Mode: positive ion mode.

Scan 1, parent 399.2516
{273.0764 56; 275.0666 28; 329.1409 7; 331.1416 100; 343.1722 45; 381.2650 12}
The ion is C25H35O4+. A better scan would help confirm this. Some main peaks are unassigned, so the spectrum may be mixed. tR 11.0 min.

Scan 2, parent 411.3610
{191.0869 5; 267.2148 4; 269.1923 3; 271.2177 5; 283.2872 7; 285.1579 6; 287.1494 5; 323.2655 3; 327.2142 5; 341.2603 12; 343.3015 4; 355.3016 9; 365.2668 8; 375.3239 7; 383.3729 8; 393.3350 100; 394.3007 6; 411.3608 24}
Ion formula probably C29H47O+. A better scan would help confirm this. Some main peaks are unassigned, so the spectrum may be mixed. tR 10.8 min.

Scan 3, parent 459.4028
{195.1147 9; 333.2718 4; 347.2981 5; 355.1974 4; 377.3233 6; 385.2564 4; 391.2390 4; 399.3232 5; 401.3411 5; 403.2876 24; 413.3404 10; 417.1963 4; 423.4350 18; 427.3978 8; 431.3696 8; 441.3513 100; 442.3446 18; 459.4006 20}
Ion formula probably C27H55O5+. A better scan would help confirm this. Some main peaks are unassigned, so the spectrum may be mixed. tR 10.8 min.

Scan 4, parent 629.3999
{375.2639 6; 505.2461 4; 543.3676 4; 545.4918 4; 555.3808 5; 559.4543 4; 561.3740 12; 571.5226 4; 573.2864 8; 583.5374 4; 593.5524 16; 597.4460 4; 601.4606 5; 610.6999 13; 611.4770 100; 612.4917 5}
Ion formula probably C35H58NaO8+. This ion alone may not settle the call. tR 10.7 min.

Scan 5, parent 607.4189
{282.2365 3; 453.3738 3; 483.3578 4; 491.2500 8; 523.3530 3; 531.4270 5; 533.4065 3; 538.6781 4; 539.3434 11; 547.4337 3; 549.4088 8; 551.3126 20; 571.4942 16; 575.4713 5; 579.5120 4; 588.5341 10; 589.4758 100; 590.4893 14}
Ion formula probably C35H59O8+. A better scan would help confirm this. Some main peaks are unassigned, so the spectrum may be mixed. tR 10.9 min.

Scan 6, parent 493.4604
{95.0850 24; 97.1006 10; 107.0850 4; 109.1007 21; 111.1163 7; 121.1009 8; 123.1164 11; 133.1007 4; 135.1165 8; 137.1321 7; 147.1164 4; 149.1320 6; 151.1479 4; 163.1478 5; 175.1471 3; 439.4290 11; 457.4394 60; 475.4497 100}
Ion formula probably C32H61O3+. tR 11.0 min.
Assigned peaks: 475.4497 C32H59O2+ loss of H2O; 457.4394 C32H57O+ loss of 2 H2O; 439.4290 C32H55+ loss of 3 H2O; 163.1478 C12H19+; 151.1479 C11H19+; 149.1320 C11H17+; 137.1321 C10H17+; 135.1165 C10H15+; 123.1164 C9H15+; 121.1009 C9H13+; 111.1163 C8H15+; 109.1007 C8H13+; 107.0850 C8H11+; 97.1006 C7H13+; 95.0850 C7H11+

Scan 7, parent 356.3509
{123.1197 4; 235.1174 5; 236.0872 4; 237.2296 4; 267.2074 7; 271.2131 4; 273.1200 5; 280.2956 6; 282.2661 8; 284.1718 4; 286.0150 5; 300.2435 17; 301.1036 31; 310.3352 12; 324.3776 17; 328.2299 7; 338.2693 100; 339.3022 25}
Ion formula probably C22H46NO2+. tR 10.7 min.

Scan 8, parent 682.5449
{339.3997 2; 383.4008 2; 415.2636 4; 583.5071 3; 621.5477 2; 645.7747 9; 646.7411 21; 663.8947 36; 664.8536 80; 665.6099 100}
Likely inorganic or metal-containing ion. tR 10.7 min.

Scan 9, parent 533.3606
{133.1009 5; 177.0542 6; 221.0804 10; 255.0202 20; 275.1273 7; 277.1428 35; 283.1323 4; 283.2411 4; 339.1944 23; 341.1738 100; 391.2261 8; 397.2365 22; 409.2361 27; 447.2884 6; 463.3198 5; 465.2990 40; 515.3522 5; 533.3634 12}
Ion formula probably C35H49O4+. tR 11.0 min.
Assigned peaks: 533.3634 C35H49O4+ precursor; 515.3522 C35H47O3+ loss of H2O; 465.2990 C30H41O4+ loss of C5H8; 463.3198 C31H43O3+ loss of C4H6O; 447.2884 C30H39O3+ loss of C5H10O; 409.2361 C26H33O4+; 397.2365 C25H33O4+; 391.2261 C26H31O3+; 341.1738 C21H25O4+; 339.1944 C22H27O3+; 283.1323 C18H19O3+; 277.1428 C16H21O4+; 275.1273 C16H19O4+; 221.0804 C12H13O4+; 177.0542 C10H9O3+; 133.1009 C10H13+

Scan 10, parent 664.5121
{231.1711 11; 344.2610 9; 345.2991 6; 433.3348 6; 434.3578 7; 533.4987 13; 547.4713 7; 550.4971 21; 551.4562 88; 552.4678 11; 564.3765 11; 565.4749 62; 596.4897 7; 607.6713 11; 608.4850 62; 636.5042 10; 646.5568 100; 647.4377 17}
Ion formula probably C39H70NO7+. A better scan would help confirm this. tR 10.8 min.

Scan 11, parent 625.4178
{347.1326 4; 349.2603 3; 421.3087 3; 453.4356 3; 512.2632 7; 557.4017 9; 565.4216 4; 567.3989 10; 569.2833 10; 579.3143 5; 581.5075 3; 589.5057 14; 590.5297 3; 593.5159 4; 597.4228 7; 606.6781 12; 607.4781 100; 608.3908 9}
Ion formula probably C37H57N2O6+. A better scan would help confirm this. Some main peaks are unassigned, so the spectrum may be mixed. tR 11.1 min.

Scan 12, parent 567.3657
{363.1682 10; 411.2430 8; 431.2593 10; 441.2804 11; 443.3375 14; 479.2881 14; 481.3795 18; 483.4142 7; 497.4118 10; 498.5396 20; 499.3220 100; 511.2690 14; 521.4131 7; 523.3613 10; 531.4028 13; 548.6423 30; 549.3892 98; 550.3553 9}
Ion formula probably C35H51O6+. A better scan would help confirm this. Some main peaks are unassigned, so the spectrum may be mixed. tR 11.0 min.

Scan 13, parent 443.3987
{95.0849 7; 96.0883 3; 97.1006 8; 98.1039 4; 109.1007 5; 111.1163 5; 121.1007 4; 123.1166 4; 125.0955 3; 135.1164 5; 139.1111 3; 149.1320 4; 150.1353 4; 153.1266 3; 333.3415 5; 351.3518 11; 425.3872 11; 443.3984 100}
Ion formula probably C27H53O4+. What was isolated is the M+2 isotope of that ion. tR 10.8 min.

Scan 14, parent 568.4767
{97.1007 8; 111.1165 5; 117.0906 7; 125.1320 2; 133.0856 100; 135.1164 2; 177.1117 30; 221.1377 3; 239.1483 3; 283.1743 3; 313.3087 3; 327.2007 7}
Tentatively CCCCCCCCCCCCCCCCOCCOCCOCCOCCOCCOCCOCCO or a related isomer (C30H62O8, [M+NH4]+). Class: Organooxygen compounds. tR 10.9 min.
Assigned peaks: 327.2007 C14H31O8+; 117.0906 C6H13O2+; 111.1165 C8H15+; 97.1007 C7H13+
Structure candidates for C30H62O8 [M+NH4]+, most likely first: CCCCCCCCCCCCCCCCOCCOCCOCCOCCOCCOCCOCCO: 0.64; none of these: 0.36

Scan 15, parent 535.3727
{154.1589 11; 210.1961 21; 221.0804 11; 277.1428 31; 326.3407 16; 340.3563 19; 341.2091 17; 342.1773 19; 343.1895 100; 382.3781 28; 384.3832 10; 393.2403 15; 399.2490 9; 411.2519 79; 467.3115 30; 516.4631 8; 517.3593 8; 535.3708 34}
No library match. Formula: undetermined. Neutral losses: C5H8 to 467.3115. Small ions: 154.1589 C10H20N+. tR 11.1 min.

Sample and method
Source given for the study: soil microbial community
MS platform: LTQ Orbitrap Velos Pro
Study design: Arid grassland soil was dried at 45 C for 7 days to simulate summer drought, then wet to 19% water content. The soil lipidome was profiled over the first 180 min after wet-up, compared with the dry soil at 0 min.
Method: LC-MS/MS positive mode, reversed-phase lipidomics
Material: arid grassland soil
Time: 10 min after wet-up
Treatment: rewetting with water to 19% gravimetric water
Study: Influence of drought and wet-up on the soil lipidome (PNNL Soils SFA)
Tags: soil lipidomics, drought, wet-up
MassIVE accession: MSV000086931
